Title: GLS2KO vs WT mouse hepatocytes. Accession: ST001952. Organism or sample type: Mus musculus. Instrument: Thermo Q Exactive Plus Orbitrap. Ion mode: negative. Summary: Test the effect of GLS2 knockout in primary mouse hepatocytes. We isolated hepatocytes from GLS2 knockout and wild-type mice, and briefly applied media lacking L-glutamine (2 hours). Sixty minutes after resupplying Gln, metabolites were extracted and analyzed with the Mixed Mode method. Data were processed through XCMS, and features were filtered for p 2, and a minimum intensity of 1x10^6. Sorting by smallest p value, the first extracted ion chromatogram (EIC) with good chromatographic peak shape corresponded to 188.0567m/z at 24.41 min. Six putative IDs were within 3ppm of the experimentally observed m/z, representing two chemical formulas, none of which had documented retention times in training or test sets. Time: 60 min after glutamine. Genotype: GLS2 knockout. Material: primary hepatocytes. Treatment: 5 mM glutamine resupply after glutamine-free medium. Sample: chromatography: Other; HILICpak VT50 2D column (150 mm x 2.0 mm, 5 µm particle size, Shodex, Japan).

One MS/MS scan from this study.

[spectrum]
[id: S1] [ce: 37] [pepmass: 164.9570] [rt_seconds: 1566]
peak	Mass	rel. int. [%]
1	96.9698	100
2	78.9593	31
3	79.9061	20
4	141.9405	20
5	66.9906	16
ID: Reads as inorganic or metal-containing ion. The spectrum may be mixed.
